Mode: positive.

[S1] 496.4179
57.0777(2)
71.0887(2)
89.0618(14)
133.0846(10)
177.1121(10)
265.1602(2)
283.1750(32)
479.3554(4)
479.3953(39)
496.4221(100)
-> Tentatively 3,6,9,12,15,18-Hexaoxadotriacontan-1-ol, CCCCCCCCCCCCCCOCCOCCOCCOCCOCCOCCO or a related isomer (C26H54O7, [M+NH4]+). (p = 0.67). tR 2.7 min.
Candidates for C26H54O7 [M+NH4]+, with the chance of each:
- 0.67 3,6,9,12,15,18-Hexaoxadotriacontan-1-ol, CCCCCCCCCCCCCCOCCOCCOCCOCCOCCOCCO
- 0.33 none of these

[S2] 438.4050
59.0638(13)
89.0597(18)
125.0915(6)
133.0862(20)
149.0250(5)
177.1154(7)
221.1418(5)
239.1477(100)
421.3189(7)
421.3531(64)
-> Small ions: 133.0862 C6H13O3+, 89.0597 C4H9O2+. Often a marker: 133.0862 (polyethylene glycol unit), 89.0597 (polyethylene glycol unit); isomers are possible. No confident formula. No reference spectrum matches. tR 3.0 min.

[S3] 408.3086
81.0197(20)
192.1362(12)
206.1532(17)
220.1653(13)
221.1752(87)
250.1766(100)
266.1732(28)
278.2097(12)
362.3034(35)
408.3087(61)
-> Neutral losses: CH2O2 to 362.3034. No confident formula. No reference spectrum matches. tR 3.3 min.

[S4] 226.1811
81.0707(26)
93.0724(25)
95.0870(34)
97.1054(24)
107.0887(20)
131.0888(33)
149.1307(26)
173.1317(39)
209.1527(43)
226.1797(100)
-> Small ions: 81.0707 C6H9+. No confident formula. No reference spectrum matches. tR 3.4 min.

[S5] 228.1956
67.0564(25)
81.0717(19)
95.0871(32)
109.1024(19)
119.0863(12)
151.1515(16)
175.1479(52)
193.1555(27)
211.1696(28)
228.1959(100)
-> Neutral losses: NH3 to 211.1696. Composition C13H26NO2+; not identified further. tR 3.4 min.

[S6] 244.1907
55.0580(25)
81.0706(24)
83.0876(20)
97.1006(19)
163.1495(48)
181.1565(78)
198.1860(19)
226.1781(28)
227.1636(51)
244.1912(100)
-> Neutral losses: CH2O2 to 198.1860. Composition C13H26NO3+; not identified further. This scan alone may not settle the call. tR 3.4 min.

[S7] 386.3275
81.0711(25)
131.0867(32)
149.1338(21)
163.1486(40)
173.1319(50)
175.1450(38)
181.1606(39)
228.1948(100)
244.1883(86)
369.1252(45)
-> Tentative composition C22H44NO4+. This scan alone may not settle the call. tR 3.4 min.

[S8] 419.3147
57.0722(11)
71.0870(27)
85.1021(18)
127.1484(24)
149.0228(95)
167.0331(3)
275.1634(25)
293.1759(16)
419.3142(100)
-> [M+H]+ of C26H42O4; probably Diisononyl phthalate, CC(C)CCCCCCOC(=O)c1ccccc1C(=O)OCCCCCCC(C)C or a near isomer. (p = 0.76). tR 4.8 min.
Candidates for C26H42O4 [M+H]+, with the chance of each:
- 0.76 Diisononyl phthalate, CC(C)CCCCCCOC(=O)c1ccccc1C(=O)OCCCCCCC(C)C
- 0.08 Bis(3,5,5-trimethylhexyl) phthalate, CC(CCOC(=O)c1ccccc1C(=O)OCCC(C)CC(C)(C)C)CC(C)(C)C
- 0.16 none of these

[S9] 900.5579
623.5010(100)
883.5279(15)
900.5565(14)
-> Ion C47H83NO13P+, likely [M+NH4]+ of C47H79O13P; structure open. Likely class: Glycerophospholipids. (p = 0.90). tR 5.3 min.

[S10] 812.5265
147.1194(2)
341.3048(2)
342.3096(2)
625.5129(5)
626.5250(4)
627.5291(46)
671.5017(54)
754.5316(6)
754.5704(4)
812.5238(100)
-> Tentative composition C47H75NO8P+. tR 5.8 min.

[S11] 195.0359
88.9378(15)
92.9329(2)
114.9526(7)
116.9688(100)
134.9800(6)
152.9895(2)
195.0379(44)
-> Reads as inorganic or metal-containing ion. (p = 0.80). tR 7.7 min.

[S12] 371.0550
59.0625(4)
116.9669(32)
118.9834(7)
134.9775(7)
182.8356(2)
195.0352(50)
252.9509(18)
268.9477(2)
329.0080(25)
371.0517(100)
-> Reads as metal adduct ion. (p = 0.78). tR 7.9 min.

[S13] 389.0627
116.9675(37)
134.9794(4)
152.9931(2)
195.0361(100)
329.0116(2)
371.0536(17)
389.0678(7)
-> Possibly a dimer of the ion at 195.0361. Neutral losses: H2O to 371.0536. No confident formula. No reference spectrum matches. tR 8.0 min.

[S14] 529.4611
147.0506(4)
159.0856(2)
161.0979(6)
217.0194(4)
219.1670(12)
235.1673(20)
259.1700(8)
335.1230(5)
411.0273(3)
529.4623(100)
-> Composition C35H61O3+; not identified further. This scan alone may not settle the call. tR 8.3 min.

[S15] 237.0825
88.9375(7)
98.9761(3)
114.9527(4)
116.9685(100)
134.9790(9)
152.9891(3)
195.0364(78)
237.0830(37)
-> Probably not a sample metabolite as such: calcium adduct ion, CaC8H21O3S+. (p = 0.93). tR 8.8 min.

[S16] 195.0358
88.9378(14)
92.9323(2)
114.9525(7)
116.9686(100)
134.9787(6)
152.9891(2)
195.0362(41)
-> Reads as inorganic or metal-containing ion. (p = 0.80). tR 8.9 min.

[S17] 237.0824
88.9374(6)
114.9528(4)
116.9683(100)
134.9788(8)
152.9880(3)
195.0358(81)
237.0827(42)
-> Probably not a sample metabolite as such: calcium adduct ion, CaC8H21O3S+. (p = 0.93). tR 9.9 min.

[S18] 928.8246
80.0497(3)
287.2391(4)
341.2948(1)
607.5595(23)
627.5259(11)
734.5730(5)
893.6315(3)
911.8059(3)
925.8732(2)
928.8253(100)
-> Small ions: 80.0497 C5H6N+. No confident formula. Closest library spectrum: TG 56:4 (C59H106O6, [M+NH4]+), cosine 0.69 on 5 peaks; too weak to name it. tR 10.9 min.

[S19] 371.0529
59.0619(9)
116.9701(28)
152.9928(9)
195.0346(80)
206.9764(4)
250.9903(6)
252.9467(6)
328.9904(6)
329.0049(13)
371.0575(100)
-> Reads as metal adduct ion. (p = 0.78). tR 11.4 min.

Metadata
Species: Mus musculus
Genotype: db/m control
Material: Retina
Health: control
Method: positive ion mode
Project: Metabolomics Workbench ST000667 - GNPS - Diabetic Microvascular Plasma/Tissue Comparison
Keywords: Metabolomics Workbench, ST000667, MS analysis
